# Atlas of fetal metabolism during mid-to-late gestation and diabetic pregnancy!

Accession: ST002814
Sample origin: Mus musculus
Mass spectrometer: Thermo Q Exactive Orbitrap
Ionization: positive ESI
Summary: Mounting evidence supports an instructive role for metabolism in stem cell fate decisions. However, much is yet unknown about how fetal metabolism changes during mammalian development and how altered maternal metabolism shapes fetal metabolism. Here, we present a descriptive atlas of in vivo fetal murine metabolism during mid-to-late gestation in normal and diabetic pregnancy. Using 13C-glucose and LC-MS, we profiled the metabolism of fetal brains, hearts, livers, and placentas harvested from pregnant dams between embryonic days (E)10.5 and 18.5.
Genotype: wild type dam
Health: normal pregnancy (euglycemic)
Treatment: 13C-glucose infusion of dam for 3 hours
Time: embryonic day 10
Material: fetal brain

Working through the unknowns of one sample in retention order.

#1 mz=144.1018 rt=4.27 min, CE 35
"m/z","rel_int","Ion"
"71.0388","218",""
"72.0819","398",""
"86.0609","999","C4H8NO+ (C3H6O lost)"
"100.0228","459",""
"100.0677","480",""
"100.0768","542","C5H10NO+ (C2H4O lost)"
"100.1133","266",""
"128.0715","481","C6H10NO2+ (CH4 lost)"
Call: Best ion formula, uncertain: C7H14NO2+. A better scan would help confirm this.

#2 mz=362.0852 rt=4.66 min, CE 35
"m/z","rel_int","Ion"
"97.0288","106","C5H5O2+"
"136.0617","999","C5H6N5+"
Call: Tentatively COP(=O)(O)OCC1OC(n2cnc3c(N)ncnc32)C(O)C1O (C11H16N5O7P, [M+H]+). Class: Purine nucleotides.
Candidates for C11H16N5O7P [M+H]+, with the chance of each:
- COP(=O)(O)OCC1OC(n2cnc3c(N)ncnc32)C(O)C1O (69%)
- not listed (31%)

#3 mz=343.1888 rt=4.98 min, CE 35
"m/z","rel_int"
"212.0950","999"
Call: Tentative formulas, best first: C13H31N2O6S+ (85% of fragment height). Top candidate: [M+H]+ of C13H30N2O6S.

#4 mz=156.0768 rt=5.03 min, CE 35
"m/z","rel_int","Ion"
"51.9154","32",""
"95.0608","64","C5H7N2+ (CH3NO2 lost)"
"110.0717","999","C5H8N3+ (CH2O2 lost)"
"156.0771","335","C6H10N3O2+ precursor"
Call: Likely formula C6H9N3O2 ([M+H]+, ion C6H10N3O2+).
Candidates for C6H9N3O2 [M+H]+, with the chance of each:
- histidine, NC(Cc1c[nH]cn1)C(=O)O (38%)
- 3-(1-Pyrazolyl)-alanine, NC(Cn1cccn1)C(=O)O (6%)
- Cc1ncc(N)n1CC(=O)O (in silico) (5%)
- not listed (51%)

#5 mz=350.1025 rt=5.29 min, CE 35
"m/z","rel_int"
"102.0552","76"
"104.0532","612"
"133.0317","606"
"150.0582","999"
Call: Tentative formulas, best first: C12H20N3O7S+ (94% of fragment height). Fragments with one fitting formula: 102.0552 C4H8NO2+.

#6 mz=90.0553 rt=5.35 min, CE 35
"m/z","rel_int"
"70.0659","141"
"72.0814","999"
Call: The ion is C3H8NO2+. Some main peaks are unassigned, so the spectrum may be mixed.

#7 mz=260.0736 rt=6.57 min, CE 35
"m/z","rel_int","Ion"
"126.0788","49",""
"127.0503","77",""
"140.0318","71","C4H7NNaO3+ (C4H8O4 lost)"
"143.0321","88","C4H8NaO4+ (C4H7NO3 lost)"
"148.1339","52",""
"170.1437","74",""
"235.1856","62",""
"242.0647","243","C8H13NNaO6+ (H2O lost)"
"260.0742","999","C8H15NNaO7+ precursor"
Call: Best ion formula, uncertain: C8H15NNaO7+.
Candidates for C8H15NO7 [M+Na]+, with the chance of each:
- O=C(CO)NC1C(O)OC(CO)C(O)C1O (16%)
- N-acetyl-glucosaminic acid, CC(=O)NC(C(=O)O)C(O)C(O)C(O)CO (8%)
- CC(=O)ONC1C(O)OC(CO)C(O)C1O (6%)
- CC(=O)NC1C(O)C(O)C(CO)OC1(O)O (3%)
- not listed (67%)

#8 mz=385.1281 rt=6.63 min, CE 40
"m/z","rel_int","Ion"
"81.0970","60",""
"88.0224","251","C3H6NS+"
"92.8806","63",""
"134.0270","755","C4H8NO2S+"
"136.0618","999","C5H6N5+ protonated adenine"
"138.0555","113","C7H8NO2+"
"221.8928","71",""
"311.8129","73",""
"339.3968","74",""
Call: [M+H]+ of C14H20N6O5S, probably S-adenosylhomocysteine, Nc1ncnc2c1ncn2C1OC(CSCCC(N)C(=O)O)C(O)C1O. Class: 5'-deoxyribonucleosides.
Candidates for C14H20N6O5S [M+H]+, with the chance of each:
- S-adenosylhomocysteine, Nc1ncnc2c1ncn2C1OC(CSCCC(N)C(=O)O)C(O)C1O (89%)
- not listed (11%)
